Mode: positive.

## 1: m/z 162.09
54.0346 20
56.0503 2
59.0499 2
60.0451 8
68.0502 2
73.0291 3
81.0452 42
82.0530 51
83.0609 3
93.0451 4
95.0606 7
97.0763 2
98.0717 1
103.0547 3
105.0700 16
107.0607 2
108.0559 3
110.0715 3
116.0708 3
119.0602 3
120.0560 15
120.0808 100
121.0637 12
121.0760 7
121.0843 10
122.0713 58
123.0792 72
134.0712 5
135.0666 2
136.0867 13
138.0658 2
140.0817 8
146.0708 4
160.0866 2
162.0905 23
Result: Low-mass fragments fit 122.0713 C6H8N3+, 121.0760 C7H9N2+, 120.0808 C8H10N+, 120.0560 C6H6N3+, 105.0700 C8H9+, 95.0606 C5H7N2+, 60.0451 C2H6NO+. Observed at 1131 s.

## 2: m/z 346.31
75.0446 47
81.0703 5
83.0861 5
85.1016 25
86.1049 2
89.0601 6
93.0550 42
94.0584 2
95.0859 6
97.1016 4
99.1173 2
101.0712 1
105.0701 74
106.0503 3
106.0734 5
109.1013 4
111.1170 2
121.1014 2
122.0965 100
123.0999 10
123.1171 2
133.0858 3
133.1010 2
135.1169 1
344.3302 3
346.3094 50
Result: Low-mass fragments fit 122.0965 C8H12N+, 105.0701 C8H9+, 95.0859 C7H11+, 93.0550 C3H9O3+, 89.0601 C4H9O2+, 85.1016 C6H13+, 81.0703 C6H9+, 75.0446 C3H7O2+. Observed at 1132 s.

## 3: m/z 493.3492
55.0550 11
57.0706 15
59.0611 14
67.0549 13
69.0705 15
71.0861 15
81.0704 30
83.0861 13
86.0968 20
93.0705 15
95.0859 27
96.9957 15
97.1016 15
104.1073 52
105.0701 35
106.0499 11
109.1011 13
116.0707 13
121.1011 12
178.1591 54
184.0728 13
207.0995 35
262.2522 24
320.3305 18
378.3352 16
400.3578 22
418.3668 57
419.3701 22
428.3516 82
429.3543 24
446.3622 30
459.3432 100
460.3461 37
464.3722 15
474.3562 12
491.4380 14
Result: Low-mass fragments fit 121.1011 C9H13+, 116.0707 C5H10NO2+, 109.1011 C8H13+, 106.0499 C3H8NO3+, 105.0701 C8H9+, 104.1073 C5H14NO+, 97.1016 C7H13+, 95.0859 C7H11+, 93.0705 C7H9+, 86.0968 C5H12N+, 83.0861 C6H11+, 81.0704 C6H9+, 71.0861 C5H11+, 69.0705 C5H9+, 67.0549 C5H7+, 59.0611 C2H7N2+. Observed at 1132 s.

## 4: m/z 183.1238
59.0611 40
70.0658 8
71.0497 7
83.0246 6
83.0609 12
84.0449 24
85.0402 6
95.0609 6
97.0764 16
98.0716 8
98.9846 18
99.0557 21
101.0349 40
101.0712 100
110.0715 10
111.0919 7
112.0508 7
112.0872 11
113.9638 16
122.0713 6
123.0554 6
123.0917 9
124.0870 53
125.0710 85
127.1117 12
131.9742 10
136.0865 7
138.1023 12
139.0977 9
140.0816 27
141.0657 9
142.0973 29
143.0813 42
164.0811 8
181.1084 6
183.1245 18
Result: Low-mass fragments fit 139.0977 C6H11N4+, 127.1117 C8H15O+, 125.0710 C6H9N2O+, 124.0870 C6H10N3+, 123.0917 C7H11N2+, 123.0554 C6H7N2O+, 122.0713 C6H8N3+, 112.0872 C5H10N3+, 112.0508 C4H6N3O+, 111.0919 C6H11N2+, 110.0715 C5H8N3+, 101.0712 C4H9N2O+, 99.0557 C4H7N2O+, 98.0716 C4H8N3+, 97.0764 C5H9N2+, 95.0609 C5H7N2+, 85.0402 C3H5N2O+, 84.0449 C4H6NO+, 83.0609 C4H7N2+, 83.0246 C3H3N2O+, 70.0658 C4H8N+. Observed at 1132 s.

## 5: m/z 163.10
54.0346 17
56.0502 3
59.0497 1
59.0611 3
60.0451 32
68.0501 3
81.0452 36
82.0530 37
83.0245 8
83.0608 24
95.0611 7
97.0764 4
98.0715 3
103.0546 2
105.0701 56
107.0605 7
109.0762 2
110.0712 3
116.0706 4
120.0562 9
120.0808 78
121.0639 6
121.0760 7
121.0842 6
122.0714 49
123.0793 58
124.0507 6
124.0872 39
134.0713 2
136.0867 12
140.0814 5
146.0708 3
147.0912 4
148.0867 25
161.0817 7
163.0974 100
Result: Low-mass fragments fit 120.0808 C8H10N+, 120.0562 C6H6N3+, 105.0701 C8H9+, 95.0611 C5H7N2+, 83.0608 C4H7N2+, 81.0452 C4H5N2+. Observed at 1132 s.

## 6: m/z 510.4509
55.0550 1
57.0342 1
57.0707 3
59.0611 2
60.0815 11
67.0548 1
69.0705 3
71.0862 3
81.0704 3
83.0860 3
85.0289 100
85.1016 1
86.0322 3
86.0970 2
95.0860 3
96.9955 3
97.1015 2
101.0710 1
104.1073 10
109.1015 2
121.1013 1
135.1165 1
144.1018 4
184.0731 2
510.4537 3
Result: Low-mass fragments fit 104.1073 C5H14NO+, 85.0289 C4H5O2+, 60.0815 C3H10N+. Observed at 1133 s.

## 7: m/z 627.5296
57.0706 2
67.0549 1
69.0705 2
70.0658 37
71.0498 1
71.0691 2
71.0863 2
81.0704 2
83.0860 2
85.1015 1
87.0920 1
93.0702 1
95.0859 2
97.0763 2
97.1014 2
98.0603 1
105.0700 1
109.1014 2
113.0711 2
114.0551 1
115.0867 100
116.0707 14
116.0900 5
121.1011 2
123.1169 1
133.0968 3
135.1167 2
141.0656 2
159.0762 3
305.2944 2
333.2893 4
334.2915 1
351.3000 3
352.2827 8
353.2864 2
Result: Low-mass fragments fit 116.0707 C5H10NO2+, 115.0867 C5H11N2O+, 70.0658 C4H8N+. Observed at 1133 s.

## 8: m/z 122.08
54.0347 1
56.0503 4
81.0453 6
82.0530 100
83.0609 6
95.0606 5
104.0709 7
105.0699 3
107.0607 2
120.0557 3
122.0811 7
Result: Low-mass fragments fit 104.0709 C4H10NO2+. Observed at 1133 s.

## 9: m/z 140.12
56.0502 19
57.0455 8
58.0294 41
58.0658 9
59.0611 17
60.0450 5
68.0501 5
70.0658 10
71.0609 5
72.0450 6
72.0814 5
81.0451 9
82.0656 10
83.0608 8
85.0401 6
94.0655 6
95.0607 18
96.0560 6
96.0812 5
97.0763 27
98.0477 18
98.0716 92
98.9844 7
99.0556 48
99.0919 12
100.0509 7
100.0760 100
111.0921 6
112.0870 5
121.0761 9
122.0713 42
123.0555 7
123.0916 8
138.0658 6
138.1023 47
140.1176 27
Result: Low-mass fragments fit 123.0916 C7H11N2+, 111.0921 C6H11N2+, 99.0919 C5H11N2+, 98.0716 C4H8N3+, 97.0763 C5H9N2+, 96.0560 C4H6N3+, 95.0607 C5H7N2+, 94.0655 C6H8N+, 83.0608 C4H7N2+, 82.0656 C5H8N+, 81.0451 C4H5N2+, 70.0658 C4H8N+, 59.0611 C2H7N2+, 58.0658 C3H8N+. Observed at 1133 s.

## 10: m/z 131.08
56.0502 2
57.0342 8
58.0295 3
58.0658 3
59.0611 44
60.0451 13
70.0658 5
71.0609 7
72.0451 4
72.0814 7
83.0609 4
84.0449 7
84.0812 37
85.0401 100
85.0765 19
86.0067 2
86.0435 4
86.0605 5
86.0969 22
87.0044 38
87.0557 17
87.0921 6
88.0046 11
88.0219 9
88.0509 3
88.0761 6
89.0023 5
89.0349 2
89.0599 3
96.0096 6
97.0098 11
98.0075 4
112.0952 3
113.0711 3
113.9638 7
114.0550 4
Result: Low-mass fragments fit 88.0761 C4H10NO+, 87.0921 C4H11N2+, 87.0557 C3H7N2O+, 85.0765 C4H9N2+, 85.0401 C3H5N2O+, 84.0812 C5H10N+. Observed at 1133 s.

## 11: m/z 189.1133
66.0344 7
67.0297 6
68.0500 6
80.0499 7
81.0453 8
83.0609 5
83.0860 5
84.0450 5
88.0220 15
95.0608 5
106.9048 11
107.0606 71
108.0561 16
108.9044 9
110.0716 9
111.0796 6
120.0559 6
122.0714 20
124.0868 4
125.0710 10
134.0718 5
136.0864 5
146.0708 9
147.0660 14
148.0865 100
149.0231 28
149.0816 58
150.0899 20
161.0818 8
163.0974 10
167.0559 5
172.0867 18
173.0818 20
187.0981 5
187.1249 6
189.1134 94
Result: Low-mass fragments fit 163.0974 C7H15O4+, 161.0818 C7H13O4+, 149.0816 C6H13O4+, 147.0660 C6H11O4+, 122.0714 C6H8N3+, 120.0559 C6H6N3+, 110.0716 C5H8N3+, 108.0561 C5H6N3+, 107.0606 C6H7N2+, 95.0608 C5H7N2+, 81.0453 C4H5N2+, 80.0499 C5H6N+, 68.0500 C4H6N+, 67.0297 C3H3N2+, 66.0344 C4H4N+. Observed at 1134 s.

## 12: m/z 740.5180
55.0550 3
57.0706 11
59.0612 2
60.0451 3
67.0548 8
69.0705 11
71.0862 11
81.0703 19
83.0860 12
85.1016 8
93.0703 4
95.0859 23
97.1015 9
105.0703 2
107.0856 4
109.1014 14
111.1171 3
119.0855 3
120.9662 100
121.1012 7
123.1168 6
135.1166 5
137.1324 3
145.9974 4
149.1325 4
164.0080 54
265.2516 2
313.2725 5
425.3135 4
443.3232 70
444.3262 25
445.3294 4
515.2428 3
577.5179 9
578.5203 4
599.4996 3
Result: Low-mass fragments fit 123.1168 C9H15+, 121.1012 C9H13+, 109.1014 C8H13+, 97.1015 C7H13+, 95.0859 C7H11+, 85.1016 C6H13+, 83.0860 C6H11+, 81.0703 C6H9+, 71.0862 C5H11+, 69.0705 C5H9+, 67.0548 C5H7+. Observed at 1135 s.

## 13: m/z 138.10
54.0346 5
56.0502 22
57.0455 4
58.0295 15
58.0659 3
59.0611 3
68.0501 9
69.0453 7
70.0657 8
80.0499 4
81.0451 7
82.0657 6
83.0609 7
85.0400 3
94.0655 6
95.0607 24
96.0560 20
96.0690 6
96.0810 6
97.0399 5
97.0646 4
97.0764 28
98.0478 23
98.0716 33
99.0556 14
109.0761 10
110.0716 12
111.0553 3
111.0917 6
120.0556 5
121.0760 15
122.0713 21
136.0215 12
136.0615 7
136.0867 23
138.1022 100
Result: Low-mass fragments fit 70.0657 C4H8N+. Observed at 1136 s.

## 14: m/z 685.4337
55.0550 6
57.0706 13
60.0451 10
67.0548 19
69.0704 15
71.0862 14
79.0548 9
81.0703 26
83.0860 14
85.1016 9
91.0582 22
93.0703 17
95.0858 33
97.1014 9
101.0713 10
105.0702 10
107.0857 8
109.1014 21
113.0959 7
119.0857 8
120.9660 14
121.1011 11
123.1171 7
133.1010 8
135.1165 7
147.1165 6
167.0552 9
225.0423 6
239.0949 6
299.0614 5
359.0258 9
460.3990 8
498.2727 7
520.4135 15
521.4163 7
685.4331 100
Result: Low-mass fragments fit 123.1171 C9H15+, 121.1011 C9H13+, 119.0857 C9H11+, 113.0959 C7H13O+, 109.1014 C8H13+, 107.0857 C8H11+, 105.0702 C8H9+, 101.0713 C4H9N2O+, 97.1014 C7H13+, 95.0858 C7H11+, 93.0703 C7H9+, 85.1016 C6H13+, 83.0860 C6H11+, 81.0703 C6H9+, 79.0548 C6H7+, 71.0862 C5H11+, 69.0704 C5H9+, 67.0548 C5H7+. Observed at 1137 s.

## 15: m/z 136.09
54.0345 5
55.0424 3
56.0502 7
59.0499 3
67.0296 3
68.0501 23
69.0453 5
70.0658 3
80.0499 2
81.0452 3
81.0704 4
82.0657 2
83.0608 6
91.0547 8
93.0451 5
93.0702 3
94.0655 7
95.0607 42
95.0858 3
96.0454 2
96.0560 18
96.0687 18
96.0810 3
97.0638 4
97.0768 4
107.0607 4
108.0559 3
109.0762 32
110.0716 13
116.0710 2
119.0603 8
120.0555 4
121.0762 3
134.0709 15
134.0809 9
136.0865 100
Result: Low-mass fragments fit 95.0858 C7H11+, 93.0702 C7H9+, 91.0547 C7H7+, 81.0704 C6H9+. Observed at 1137 s.

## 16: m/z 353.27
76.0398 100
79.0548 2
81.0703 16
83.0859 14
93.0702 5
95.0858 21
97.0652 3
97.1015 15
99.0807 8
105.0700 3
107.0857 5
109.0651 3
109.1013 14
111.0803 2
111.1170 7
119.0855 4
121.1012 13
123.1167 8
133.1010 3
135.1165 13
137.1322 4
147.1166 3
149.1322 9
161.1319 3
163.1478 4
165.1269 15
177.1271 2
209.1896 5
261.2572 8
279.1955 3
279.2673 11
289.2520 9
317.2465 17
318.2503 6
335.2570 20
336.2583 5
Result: Low-mass fragments fit 123.1167 C9H15+, 121.1012 C9H13+, 111.1170 C8H15+, 109.1013 C8H13+, 107.0857 C8H11+, 99.0807 C6H11O+, 97.1015 C7H13+, 95.0858 C7H11+, 83.0859 C6H11+, 81.0703 C6H9+, 76.0398 C2H6NO2+. Observed at 1138 s.

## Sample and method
Organism: Nostoc punctiforme
Instrument: Q Exactive
Preparation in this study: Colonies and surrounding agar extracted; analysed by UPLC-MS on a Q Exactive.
This injection: strain: ATCC 29133 (PCC 73102); medium: BG11 agar (with nitrogen); extract: colony and surrounding agar; genotype: wild type
Project: Nostoc punctiforme ATCC 29133
